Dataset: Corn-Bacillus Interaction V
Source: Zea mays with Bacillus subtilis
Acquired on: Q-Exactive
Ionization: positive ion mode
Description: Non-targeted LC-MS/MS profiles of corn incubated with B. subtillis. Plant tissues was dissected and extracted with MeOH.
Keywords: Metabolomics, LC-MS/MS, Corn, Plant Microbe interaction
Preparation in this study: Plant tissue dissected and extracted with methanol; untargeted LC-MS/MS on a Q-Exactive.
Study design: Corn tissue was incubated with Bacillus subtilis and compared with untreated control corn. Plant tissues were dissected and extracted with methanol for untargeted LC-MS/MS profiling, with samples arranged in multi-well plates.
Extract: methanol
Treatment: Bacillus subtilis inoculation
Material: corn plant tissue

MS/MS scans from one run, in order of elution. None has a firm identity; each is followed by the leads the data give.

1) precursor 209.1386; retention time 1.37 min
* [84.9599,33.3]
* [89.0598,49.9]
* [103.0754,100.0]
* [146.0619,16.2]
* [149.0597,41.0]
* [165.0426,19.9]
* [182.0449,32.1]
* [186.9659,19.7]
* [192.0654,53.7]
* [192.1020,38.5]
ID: Tentatively COCCOCCOCCOCCO (C9H20O5, [M+H]+). Some main peaks are unassigned, so the spectrum may be mixed.

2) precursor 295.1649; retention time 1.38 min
* [84.9607,5.0]
* [86.0966,100.0] C5H12N+
* [99.0805,6.8] C6H11O+ loss of C9H12N2O3
* [117.0910,9.7] C6H13O2+ loss of C9H10N2O2
* [132.1034,4.7]
* [136.0757,8.9] C8H10NO+ loss of C7H13NO3
* [165.0570,6.8]
* [182.0839,13.2] C12H10N2+•
* [232.9284,18.7]
* [250.9384,15.0]
ID: Likely H-Leu-Tyr-OH, CC(C)CC(N)C(=O)NC(Cc1ccc(O)cc1)C(=O)O or a close isomer (C15H22N2O4, [M+H]+). Class: Carboxylic acids and derivatives.
Candidates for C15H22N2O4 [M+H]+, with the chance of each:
H-Leu-Tyr-OH, CC(C)CC(N)C(=O)NC(Cc1ccc(O)cc1)C(=O)O 21%
Ile-Tyr, CCC(C)C(N)C(=O)NC(Cc1ccc(O)cc1)C(=O)O 14%
not listed 65%

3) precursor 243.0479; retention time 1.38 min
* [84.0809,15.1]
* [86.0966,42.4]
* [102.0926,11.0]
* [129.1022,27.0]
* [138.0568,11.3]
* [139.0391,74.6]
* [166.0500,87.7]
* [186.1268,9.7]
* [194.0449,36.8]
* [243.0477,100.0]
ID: Formula: undetermined. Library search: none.

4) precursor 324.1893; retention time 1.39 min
* [85.0294,5.9] C4H5O2+
* [86.0973,4.4] C5H12N+
* [120.0821,3.8]
* [127.0404,4.1]
* [129.0926,6.1]
* [131.0829,2.0]
* [148.0406,2.1]
* [163.0394,15.9] C9H7O3+ loss of C5H20N3NaO
* [164.0365,10.0]
* [324.1891,100.0] C14H27N3NaO4+ (precursor)
ID: Ion C14H27N3NaO4+, likely [M+Na]+ of C14H27N3O4; structure open. This ion alone may not settle the call.

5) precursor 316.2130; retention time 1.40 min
* [86.0966,46.0] C5H12N+
* [116.0720,8.6]
* [157.1356,9.1]
* [159.0654,17.6] C7H11O4+ loss of C9H19NO
* [176.0917,21.8] C7H14NO4+ loss of C9H16O
* [196.0945,13.5]
* [199.1806,12.3]
* [216.1233,90.0] C10H18NO4+ loss of C6H12O
* [217.1301,13.9]
* [316.2115,100.0] C16H30NO5+ (precursor)
ID: Ion C16H30NO5+, likely [M+H]+ of C16H29NO5; structure open.
Candidates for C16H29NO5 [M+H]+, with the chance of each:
COC(=O)CCC(=O)OCCN1C(C)(C)CC(O)CC1(C)C 8%
C=C(CC(=O)OC)OOCCN1C(C)(C)CC(O)CC1(C)C 3%
not listed 89%

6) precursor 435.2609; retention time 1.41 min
* [100.0757,24.6] C5H10NO+
* [112.1122,32.2] C7H14N+
* [129.1387,38.8] C7H17N2+
* [138.0550,29.0] C7H8NO2+
* [147.0442,100.0] C9H7O2+
* [166.0500,64.4] C8H8NO3+
* [171.1493,33.2] C9H19N2O+
* [273.0755,83.2]
* [391.2705,65.1] C21H35N4O3+ loss of CO2
* [392.2729,21.3]
ID: Ion C22H35N4O5+, likely [M+H]+ of C22H34N4O5; structure open. Class: Cinnamic acids and derivatives. This scan alone may not settle the call.
Candidates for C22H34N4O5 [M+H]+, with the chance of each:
NCCCN(CCCCNCCCNC(=O)CC(=O)O)C(=O)C=Cc1ccc(O)cc1 (in silico) 7%
O=C(O)CC(=O)NCCCNCCCCNCCCNC(=O)C=Cc1ccc(O)cc1 (in silico) 4%
not listed 89%

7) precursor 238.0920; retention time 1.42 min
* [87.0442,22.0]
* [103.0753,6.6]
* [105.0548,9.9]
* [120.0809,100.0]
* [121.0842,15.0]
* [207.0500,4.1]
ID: Best ion formula, uncertain: C8H16NO7+.

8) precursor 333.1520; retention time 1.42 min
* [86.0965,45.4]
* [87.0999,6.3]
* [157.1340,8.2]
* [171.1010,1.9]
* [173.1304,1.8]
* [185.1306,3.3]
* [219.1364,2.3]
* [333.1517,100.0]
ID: By mass alone: 157.1340 C8H17N2O+, 86.0965 C5H12N+. Formula: undetermined. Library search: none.

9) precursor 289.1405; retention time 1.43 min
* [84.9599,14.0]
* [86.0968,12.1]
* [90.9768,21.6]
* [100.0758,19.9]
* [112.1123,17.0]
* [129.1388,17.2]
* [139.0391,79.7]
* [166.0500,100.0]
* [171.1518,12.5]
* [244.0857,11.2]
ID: By mass alone: 139.0391 C7H7O3+, 129.1388 C7H17N2+, 112.1123 C7H14N+, 100.0758 C5H10NO+, 86.0968 C5H12N+. Formula: undetermined. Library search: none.

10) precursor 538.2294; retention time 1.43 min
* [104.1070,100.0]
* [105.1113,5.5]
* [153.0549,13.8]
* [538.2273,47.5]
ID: By mass alone: 153.0549 C8H9O3+, 104.1070 C5H14NO+. Formula: undetermined. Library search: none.

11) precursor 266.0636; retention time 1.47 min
* [120.0809,100.0] C8H10N+ loss of C2H3NaO6
* [121.0844,9.4]
* [147.0443,4.3] C9H7O2+ loss of CH6NNaO4
* [179.0315,8.1] C7H8NaO4+ loss of C3H5NO2
* [188.0320,4.1] C8H7NNaO3+ loss of C2H6O3
* [204.1022,10.2]
* [209.0963,4.3]
* [234.0375,12.9] C9H9NNaO5+ loss of CH4O
* [248.0540,4.3] C10H11NNaO5+ loss of H2O
* [266.0635,43.3] C10H13NNaO6+ (precursor)
ID: Best ion formula, uncertain: C10H13NNaO6+. This ion alone may not settle the call.

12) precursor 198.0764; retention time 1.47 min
* [100.0757,7.3] C5H10NO+ loss of C4H2O3
* [122.0601,6.6] C7H8NO+ loss of C2H4O3
* [123.0441,11.6] C7H7O2+ loss of C2H5NO2
* [125.0025,7.8]
* [128.9508,19.9]
* [140.0707,100.0] C7H10NO2+ loss of C2H2O2
* [141.0743,11.4]
* [146.9614,16.9]
* [158.9617,8.4]
* [198.0762,13.7] C9H12NO4+ (precursor)
ID: Ion C9H12NO4+, likely [M+H]+ of C9H11NO4; structure open. This scan alone may not settle the call.

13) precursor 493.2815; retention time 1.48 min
* [84.0809,7.3] C5H10N+
* [98.0965,6.8] C6H12N+
* [112.1121,17.8] C7H14N+
* [129.1386,14.8] C7H17N2+
* [155.1179,14.1] C8H15N2O+
* [212.1758,7.6] C11H22N3O+
* [265.0856,7.4] C17H13O3+
* [464.2542,11.7] C27H34N3O4+ loss of CH3N
* [476.2542,8.3] C28H34N3O4+ loss of NH3
* [493.2809,100.0] C28H37N4O4+ (precursor)
ID: [M+H]+ of C28H36N4O4; a weak lead is O=C1C2c3cc(ccc3OC2c2ccc(O)cc2)C2CC(O)=NCCCN1CCCCNCCCN2 or something close to it. Class: 2-arylbenzofuran flavonoids.
Candidates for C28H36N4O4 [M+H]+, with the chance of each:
O=C1C2c3cc(ccc3OC2c2ccc(O)cc2)C2CC(O)=NCCCN1CCCCNCCCN2 42%
O=C1CC2NCCCNCCCCN(CCCN1)C(=O)C1c3c(cccc32)OC1c1ccc(O)cc1 13%
O=C1CC2NCCCNCCCCN(CCCN1)C(=O)C=Cc1ccc(O)c(c1)Oc1ccc2cc1 6%
not listed 39%

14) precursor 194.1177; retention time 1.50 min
* [122.0599,6.3] C7H8NO+ loss of C4H8O
* [123.0441,8.6] C7H7O2+ loss of C4H9N
* [135.0441,56.6] C8H7O2+ loss of C3H9N
* [136.0477,5.5]
* [139.0629,10.3] C7H9NO2+•
* [140.0707,18.0] C7H10NO2+ loss of C4H6
* [150.0551,25.6] C8H8NO2+ loss of C3H8
* [166.0500,26.6]
* [178.0500,32.3]
* [194.1177,100.0] C11H16NO2+ (precursor)
ID: Ion C11H16NO2+, likely [M+H]+ of C11H15NO2; structure open.

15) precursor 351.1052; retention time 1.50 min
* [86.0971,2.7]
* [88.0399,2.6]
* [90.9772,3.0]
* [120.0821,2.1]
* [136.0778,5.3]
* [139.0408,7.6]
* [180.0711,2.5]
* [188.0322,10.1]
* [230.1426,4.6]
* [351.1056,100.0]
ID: By mass alone: 88.0399 C3H6NO2+, 86.0971 C5H12N+. Formula: undetermined. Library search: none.
